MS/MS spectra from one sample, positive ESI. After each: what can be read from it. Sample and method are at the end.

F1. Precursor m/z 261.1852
- SMALL PEAKS, 0-5%: 219.8979 219.1740 [C15H23O+ loss of C2H2O] 145.1009 [C11H13+] 163.1114 [C11H15O+ loss of C6H10O] 159.1171 [C12H15+] 177.1269 [C12H17O+ loss of C5H8O] 121.0647 [C8H9O+] 259.1684 143.8817 135.0804 [C9H11O+] 56.9654 72.9375
- MID-SIZE PEAKS, 5-25%: 237.9078 205.1220 [C13H17O2+ loss of C4H8] 84.9601
- BIG PEAKS, 25-100%: 261.1843 [C17H25O2+ (precursor)] 57.0706 [C4H9+]
Ion C17H25O2+, likely [M+H]+ of C17H24O2; structure open. A better scan would help confirm this. It comes off at 120 s.

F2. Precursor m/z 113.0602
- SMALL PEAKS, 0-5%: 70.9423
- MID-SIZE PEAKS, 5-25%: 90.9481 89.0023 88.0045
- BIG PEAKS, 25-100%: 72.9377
Ion formula probably C6H9O2+. The call may need more than this one scan. Much of the strong signal is not assigned to this ion. It comes off at 120 s.

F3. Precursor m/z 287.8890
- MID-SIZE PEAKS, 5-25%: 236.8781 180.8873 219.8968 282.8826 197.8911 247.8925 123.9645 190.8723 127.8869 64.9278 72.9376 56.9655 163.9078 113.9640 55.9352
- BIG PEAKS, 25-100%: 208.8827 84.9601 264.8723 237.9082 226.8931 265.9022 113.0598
Likely inorganic or metal-containing ion. It comes off at 121 s.

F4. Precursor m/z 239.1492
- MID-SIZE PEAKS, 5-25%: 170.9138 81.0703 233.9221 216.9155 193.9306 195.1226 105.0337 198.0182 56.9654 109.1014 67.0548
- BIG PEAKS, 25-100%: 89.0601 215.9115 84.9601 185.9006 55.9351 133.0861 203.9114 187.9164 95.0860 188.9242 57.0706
Ion formula probably C10H23O6+. Much of the strong signal is not assigned to this ion. It comes off at 122 s.

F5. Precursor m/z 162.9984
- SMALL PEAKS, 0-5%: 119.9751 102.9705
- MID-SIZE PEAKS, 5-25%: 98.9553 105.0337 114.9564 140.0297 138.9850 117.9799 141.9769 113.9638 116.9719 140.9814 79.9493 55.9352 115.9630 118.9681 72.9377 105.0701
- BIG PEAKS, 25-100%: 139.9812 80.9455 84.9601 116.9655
Likely inorganic or metal-containing ion. It comes off at 123 s.

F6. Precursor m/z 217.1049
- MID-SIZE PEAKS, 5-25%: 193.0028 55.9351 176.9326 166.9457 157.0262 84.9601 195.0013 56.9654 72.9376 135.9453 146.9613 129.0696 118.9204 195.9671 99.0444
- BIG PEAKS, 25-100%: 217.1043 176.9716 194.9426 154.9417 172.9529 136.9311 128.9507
Ion formula probably C8H18NaO5+. The call may need more than this one scan. Much of the strong signal is not assigned to this ion. It comes off at 123 s.

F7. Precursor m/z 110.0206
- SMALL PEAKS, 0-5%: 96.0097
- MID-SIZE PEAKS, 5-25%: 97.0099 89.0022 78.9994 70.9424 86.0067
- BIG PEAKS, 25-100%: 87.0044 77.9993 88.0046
Probably not a sample metabolite as such: magnesium adduct ion, MgC2H4N3O+. It comes off at 123 s.

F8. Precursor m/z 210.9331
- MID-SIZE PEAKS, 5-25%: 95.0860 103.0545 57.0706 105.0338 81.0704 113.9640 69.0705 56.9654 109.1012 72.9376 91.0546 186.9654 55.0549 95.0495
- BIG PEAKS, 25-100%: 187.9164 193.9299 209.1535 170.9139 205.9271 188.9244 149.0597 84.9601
No annotation. It comes off at 124 s.

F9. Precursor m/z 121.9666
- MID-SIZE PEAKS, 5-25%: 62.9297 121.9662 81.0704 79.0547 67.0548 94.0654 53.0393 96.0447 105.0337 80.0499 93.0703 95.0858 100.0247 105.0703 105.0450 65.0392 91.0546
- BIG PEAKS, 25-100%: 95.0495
Likely inorganic or metal-containing ion. A better scan would help confirm this. It comes off at 124 s.

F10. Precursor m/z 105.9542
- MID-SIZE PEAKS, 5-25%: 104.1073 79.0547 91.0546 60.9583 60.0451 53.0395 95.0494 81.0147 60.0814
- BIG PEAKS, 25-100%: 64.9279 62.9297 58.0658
Likely inorganic or metal-containing ion. A better scan would help confirm this. It comes off at 124 s.

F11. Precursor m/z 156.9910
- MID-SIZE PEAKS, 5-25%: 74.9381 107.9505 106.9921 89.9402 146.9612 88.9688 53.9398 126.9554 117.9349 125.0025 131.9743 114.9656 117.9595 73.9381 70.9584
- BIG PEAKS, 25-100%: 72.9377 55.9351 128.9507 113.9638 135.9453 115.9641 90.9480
Likely inorganic or metal-containing ion. It comes off at 125 s.

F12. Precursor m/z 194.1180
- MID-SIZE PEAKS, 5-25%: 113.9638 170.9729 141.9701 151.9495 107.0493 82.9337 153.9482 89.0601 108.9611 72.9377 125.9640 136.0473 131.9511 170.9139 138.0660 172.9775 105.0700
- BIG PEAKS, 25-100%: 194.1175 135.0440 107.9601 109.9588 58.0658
Ion C11H16NO2+, likely [M+H]+ of C11H15NO2; structure open. Much of the strong signal is not assigned to this ion. It comes off at 126 s.

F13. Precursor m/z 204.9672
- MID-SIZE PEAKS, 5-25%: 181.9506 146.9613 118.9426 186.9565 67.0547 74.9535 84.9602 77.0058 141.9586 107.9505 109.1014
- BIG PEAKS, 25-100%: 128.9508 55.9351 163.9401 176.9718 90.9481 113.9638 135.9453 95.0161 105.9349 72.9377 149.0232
Likely inorganic or metal-containing ion. It comes off at 126 s.

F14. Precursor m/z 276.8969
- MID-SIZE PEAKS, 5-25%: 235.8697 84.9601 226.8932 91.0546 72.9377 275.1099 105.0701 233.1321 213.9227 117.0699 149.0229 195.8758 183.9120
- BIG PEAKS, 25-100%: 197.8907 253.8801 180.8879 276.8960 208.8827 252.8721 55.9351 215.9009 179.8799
Likely inorganic or metal-containing ion. It comes off at 127 s.

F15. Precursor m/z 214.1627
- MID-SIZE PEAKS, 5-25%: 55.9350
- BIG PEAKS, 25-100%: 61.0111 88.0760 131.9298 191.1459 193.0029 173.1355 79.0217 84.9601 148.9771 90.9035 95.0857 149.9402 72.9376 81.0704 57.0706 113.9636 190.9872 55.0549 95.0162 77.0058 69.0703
Ion formula probably C12H24NS+. The call may need more than this one scan. Much of the strong signal is not assigned to this ion. It comes off at 128 s.

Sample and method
Instrument: Q Exactive Plus
This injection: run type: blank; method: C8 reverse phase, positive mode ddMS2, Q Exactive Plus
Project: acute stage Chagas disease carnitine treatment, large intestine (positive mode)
